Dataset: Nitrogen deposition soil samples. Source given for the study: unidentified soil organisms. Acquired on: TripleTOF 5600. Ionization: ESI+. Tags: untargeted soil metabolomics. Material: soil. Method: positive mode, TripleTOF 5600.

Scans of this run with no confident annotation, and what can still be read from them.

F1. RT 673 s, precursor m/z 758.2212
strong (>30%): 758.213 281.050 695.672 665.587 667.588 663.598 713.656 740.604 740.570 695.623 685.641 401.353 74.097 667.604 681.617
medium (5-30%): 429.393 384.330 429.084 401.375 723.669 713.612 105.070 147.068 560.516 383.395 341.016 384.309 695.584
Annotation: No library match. No confident formula. Fragments with one fitting formula: 105.070 C8H9+, 74.097 C4H12N+.

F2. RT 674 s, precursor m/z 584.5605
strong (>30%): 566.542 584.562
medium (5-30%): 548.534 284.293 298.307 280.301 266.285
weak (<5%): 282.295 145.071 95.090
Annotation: Ion formula C36H74NO4+; adduct and structure open. Another ion of the same compound would help confirm this.

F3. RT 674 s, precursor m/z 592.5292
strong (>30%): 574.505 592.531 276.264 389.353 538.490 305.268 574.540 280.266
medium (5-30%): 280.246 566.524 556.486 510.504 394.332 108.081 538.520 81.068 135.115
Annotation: Tentative composition C37H70NO4+.

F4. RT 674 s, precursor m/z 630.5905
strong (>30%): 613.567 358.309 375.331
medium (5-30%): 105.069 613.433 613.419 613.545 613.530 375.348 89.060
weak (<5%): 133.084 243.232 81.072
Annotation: [M+NH4]+ of C40H72N2O2; a weak lead is CCCCCCCCCCCCCCCC(=O)NCc1cccc(CNC(=O)CCCCCCCCCCCCCCC)c1 or something close to it. Confidence 0.67.
Fragment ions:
105.069 C8H9+
358.309 C24H40NO+
613.567 C40H73N2O2+ (loss of NH3)
Possible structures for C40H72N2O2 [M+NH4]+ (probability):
0.67 CCCCCCCCCCCCCCCC(=O)NCc1cccc(CNC(=O)CCCCCCCCCCCCCCC)c1
0.33 not listed

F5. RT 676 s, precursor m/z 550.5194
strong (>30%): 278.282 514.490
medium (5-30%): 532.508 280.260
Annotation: Tentative composition C35H68NO3+. A better scan would help confirm this.

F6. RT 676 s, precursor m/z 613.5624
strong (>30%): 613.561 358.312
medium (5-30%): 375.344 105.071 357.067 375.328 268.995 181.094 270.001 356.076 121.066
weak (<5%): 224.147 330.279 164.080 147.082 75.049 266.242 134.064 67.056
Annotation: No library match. No confident formula. Fragments with one fitting formula: 121.066 C8H9O+, 105.071 C8H9+.

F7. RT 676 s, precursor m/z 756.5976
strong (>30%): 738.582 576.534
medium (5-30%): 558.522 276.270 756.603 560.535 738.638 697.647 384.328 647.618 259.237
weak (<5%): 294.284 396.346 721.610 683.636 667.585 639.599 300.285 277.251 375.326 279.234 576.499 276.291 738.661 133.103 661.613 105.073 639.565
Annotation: Ion formula C43H82NO9+; adduct and structure open. Confidence 1.00.
Fragment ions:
276.270 C19H34N+
384.328 C26H42NO+
396.346 C24H46NO3+
576.534 C37H70NO3+
756.603 C43H82NO9+ precursor

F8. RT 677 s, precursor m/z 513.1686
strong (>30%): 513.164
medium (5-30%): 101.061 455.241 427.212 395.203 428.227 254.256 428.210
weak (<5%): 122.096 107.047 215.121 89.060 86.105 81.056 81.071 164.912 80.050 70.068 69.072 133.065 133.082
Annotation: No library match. No confident formula. Fragments with one fitting formula: 101.061 C5H9O2+, 89.060 C4H9O2+, 81.071 C6H9+, 80.050 C5H6N+. Commonly read as 89.060 (polyethylene glycol unit), though other structures fit.

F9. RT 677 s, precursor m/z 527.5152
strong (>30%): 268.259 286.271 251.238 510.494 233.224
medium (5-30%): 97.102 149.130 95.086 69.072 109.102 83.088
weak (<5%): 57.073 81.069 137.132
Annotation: Tentative composition C32H67N2O3+. A better scan would help confirm this. Much of the strong signal is not assigned to this ion.

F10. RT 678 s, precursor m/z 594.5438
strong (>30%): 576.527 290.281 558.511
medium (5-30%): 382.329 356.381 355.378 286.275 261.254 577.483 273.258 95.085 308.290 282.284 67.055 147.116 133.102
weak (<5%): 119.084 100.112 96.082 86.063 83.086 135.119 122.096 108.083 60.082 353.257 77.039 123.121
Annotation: Tentative composition C37H72NO4+. A better scan would help confirm this.

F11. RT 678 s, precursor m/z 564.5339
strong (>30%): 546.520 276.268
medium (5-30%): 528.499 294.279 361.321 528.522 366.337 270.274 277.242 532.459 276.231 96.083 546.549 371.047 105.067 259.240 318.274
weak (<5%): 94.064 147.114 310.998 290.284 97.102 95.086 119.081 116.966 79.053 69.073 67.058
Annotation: Ion formula C36H70NO3+; adduct and structure open. A better scan would help confirm this.

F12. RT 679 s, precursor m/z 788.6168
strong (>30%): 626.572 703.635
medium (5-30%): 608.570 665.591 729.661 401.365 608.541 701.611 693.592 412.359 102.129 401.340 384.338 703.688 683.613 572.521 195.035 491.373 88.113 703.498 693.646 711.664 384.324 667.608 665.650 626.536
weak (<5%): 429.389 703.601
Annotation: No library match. No confident formula. Fragments with one fitting formula: 102.129 C6H16N+, 88.113 C5H14N+.

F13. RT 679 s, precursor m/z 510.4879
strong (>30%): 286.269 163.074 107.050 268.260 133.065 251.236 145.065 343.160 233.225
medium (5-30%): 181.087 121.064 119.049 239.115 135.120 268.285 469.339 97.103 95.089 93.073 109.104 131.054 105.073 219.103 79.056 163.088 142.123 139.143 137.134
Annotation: Tentative composition C32H64NO3+. Another ion of the same compound would help confirm this. Much of the strong signal is not assigned to this ion.

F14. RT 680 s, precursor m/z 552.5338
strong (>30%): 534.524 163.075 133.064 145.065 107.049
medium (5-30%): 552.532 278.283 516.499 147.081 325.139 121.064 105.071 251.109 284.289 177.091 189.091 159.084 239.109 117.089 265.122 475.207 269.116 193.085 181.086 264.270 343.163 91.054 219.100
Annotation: Ion formula C35H70NO3+; adduct and structure open.

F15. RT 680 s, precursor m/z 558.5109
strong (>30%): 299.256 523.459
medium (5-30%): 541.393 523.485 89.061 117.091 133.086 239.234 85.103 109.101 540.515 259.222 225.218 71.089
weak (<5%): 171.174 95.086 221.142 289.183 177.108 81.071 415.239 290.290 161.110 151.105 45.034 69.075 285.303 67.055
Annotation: Ion C33H68NO5+, likely [M+NH4]+ of C33H64O5; structure open. Confidence 0.94.
Fragment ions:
95.086 C7H11+
109.101 C8H13+
117.091 C6H13O2+
171.174 C11H23O+
299.256 C18H35O3+

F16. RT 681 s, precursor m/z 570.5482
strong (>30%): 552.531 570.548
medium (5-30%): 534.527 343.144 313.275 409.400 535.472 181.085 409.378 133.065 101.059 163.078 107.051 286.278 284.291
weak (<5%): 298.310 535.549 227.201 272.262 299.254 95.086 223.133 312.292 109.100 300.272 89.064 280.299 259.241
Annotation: Ion formula C35H72NO4+; adduct and structure open. A better scan would help confirm this.

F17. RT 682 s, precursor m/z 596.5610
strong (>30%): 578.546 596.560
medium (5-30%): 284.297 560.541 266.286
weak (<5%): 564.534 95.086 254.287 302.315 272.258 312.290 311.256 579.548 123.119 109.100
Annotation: Tentative composition C37H74NO4+. A better scan would help confirm this.

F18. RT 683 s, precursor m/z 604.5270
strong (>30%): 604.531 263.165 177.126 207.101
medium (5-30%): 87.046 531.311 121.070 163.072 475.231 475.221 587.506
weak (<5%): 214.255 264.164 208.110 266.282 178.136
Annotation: Ion formula C36H71NNaO4+; adduct and structure open. Another ion of the same compound would help confirm this.

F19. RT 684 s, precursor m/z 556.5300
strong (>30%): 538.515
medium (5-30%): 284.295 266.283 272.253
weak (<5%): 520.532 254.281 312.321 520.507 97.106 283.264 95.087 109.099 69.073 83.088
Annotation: Ion formula C34H70NO4+; adduct and structure open. A better scan would help confirm this.
